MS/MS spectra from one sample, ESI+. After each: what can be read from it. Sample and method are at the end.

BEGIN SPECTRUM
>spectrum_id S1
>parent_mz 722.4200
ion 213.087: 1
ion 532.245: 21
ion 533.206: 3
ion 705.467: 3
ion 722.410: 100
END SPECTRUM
Tentative composition C42H57N3NaO6+. This scan alone may not settle the call. (p = 0.66). RT = 10.6 min.
Structure candidates for C42H57N3O6 [M+Na]+, most likely first: Antioxidant TH-1790, Cc1cc(C(C)(C)C)c(O)c(C)c1Cn1c(=O)n(Cc2c(C)cc(C(C)(C)C)c(O)c2C)c(=O)n(Cc2c(C)cc(C(C)(C)C)c(O)c2C)c1=O, p=0.30 | CCc1cc(Cn2c(=O)n(Cc3cc(CC)c(O)c(C(C)(C)C)c3)c(=O)n(Cc3cc(CC)c(O)c(C(C)(C)C)c3)c2=O)cc(C(C)(C)C)c1O, p=0.03 | CC(C)c1cc(Cn2c(=O)n(Cc3cc(C(C)C)c(O)c(C(C)C)c3)c(=O)n(Cc3cc(C(C)C)c(O)c(C(C)C)c3)c2=O)cc(C(C)C)c1O, p=0.03 | not listed, p=0.64

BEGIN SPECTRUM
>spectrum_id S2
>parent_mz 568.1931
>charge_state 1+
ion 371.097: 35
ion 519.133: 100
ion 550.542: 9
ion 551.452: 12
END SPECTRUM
Reads as siloxane background ion. This scan alone may not settle the call. (p = 0.93). RT = 11.1 min

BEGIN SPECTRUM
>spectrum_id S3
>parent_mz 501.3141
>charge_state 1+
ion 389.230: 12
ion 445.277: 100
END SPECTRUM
Tentative composition C30H46O4P+. This scan alone may not settle the call. Much of the strong signal is not assigned to this ion. RT = 11.5 min

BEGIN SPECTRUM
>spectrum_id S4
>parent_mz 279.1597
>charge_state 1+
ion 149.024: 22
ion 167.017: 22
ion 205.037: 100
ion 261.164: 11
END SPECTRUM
Tentative composition C16H23O4+. Much of the strong signal is not assigned to this ion. RT = 11.5 min

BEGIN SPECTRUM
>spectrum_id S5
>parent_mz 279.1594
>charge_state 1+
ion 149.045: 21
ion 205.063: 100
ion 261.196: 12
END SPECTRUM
Ion formula C16H23O4+; adduct and structure open. This scan alone may not settle the call. Much of the strong signal is not assigned to this ion. RT = 10.8 min

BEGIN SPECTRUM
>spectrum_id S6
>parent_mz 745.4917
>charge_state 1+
ion 203.117: 5 (C12H15N2O+)
ion 219.138: 100 (C14H19O2+)
ion 672.335: 13
ion 727.415: 10
ion 728.449: 41
END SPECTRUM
Ion C44H65N4O6+, likely [M+NH4]+ of C44H61N3O6; structure open. This ion alone may not settle the call. (p = 0.71). RT = 11.0 min

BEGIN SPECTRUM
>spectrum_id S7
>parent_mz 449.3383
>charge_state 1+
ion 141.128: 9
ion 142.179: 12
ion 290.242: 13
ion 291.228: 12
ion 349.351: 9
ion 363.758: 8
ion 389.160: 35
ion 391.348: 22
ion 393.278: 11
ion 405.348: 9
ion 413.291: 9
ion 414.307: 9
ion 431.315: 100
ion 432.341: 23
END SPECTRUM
Tentative composition C26H45N2O4+. This scan alone may not settle the call. RT = 11.2 min

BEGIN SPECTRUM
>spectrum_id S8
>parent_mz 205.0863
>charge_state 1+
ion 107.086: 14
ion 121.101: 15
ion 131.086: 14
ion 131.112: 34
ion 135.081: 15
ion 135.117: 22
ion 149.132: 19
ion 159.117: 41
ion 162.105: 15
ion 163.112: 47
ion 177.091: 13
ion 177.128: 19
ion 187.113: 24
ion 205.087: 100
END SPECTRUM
Tentative composition C12H13O3+. This scan alone may not settle the call. RT = 11.2 min

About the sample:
MS platform: LTQ Velos ETD
Run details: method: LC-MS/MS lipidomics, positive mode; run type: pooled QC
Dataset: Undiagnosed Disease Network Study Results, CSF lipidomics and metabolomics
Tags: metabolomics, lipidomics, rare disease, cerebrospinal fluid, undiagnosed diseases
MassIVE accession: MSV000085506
